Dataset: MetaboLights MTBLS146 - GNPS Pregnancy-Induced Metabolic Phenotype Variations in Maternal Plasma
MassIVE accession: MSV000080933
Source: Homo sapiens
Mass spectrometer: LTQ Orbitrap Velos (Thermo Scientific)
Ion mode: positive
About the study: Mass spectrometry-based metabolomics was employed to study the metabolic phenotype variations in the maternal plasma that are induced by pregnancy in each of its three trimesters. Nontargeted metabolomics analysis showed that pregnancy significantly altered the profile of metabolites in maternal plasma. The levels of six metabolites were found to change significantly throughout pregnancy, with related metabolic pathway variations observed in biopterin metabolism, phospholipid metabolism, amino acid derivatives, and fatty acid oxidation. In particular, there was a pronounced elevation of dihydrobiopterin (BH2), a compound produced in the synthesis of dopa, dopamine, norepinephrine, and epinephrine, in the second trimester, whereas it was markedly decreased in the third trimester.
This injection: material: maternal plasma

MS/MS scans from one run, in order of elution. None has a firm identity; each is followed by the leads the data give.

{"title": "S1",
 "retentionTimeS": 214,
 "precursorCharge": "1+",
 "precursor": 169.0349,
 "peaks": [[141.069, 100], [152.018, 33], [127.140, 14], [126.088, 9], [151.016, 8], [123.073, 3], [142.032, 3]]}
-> The ion is C5H5N4O3+. This scan alone may not settle the call. Some main peaks are unassigned, so the spectrum may be mixed.

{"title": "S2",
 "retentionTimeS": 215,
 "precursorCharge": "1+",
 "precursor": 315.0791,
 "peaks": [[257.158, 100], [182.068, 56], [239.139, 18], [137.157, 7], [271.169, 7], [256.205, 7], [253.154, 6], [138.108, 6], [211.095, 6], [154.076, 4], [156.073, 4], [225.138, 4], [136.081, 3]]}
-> The ion is C10H16N2NaO8+. This scan alone may not settle the call. Some main peaks are unassigned, so the spectrum may be mixed.

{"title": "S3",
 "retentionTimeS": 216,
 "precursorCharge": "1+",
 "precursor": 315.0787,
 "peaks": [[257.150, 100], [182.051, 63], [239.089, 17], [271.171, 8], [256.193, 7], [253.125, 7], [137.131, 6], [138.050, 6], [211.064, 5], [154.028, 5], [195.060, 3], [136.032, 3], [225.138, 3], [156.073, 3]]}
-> Ion formula probably C10H16N2NaO8+. This scan alone may not settle the call. Some main peaks are unassigned, so the spectrum may be mixed.

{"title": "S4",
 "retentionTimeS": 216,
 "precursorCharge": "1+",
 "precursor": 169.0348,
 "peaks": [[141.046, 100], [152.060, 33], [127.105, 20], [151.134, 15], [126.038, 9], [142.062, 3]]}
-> Ion formula probably C5H5N4O3+. This scan alone may not settle the call. Some main peaks are unassigned, so the spectrum may be mixed.

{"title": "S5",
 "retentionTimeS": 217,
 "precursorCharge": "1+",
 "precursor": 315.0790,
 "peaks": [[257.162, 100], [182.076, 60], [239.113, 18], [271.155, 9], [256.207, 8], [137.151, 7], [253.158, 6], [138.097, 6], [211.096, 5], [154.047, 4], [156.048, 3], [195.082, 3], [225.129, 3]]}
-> The ion is C10H16N2NaO8+. This scan alone may not settle the call. Some main peaks are unassigned, so the spectrum may be mixed.

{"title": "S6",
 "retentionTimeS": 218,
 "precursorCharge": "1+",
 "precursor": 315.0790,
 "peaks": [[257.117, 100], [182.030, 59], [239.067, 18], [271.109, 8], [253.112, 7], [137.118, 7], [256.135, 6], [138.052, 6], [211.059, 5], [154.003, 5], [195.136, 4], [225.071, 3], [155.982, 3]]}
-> Ion formula probably C10H16N2NaO8+. This scan alone may not settle the call. Some main peaks are unassigned, so the spectrum may be mixed.

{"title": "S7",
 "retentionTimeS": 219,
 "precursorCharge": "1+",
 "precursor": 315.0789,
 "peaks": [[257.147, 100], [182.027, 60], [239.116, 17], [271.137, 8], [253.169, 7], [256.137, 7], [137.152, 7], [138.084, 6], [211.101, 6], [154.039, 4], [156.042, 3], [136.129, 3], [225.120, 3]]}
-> Ion formula probably C10H16N2NaO8+. This scan alone may not settle the call. Some main peaks are unassigned, so the spectrum may be mixed.

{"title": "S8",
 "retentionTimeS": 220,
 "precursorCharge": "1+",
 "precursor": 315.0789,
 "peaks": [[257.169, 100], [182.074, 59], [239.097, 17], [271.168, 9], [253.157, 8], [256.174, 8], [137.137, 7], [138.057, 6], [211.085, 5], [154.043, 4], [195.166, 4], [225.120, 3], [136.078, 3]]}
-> Ion formula probably C10H16N2NaO8+. This scan alone may not settle the call. Some main peaks are unassigned, so the spectrum may be mixed.
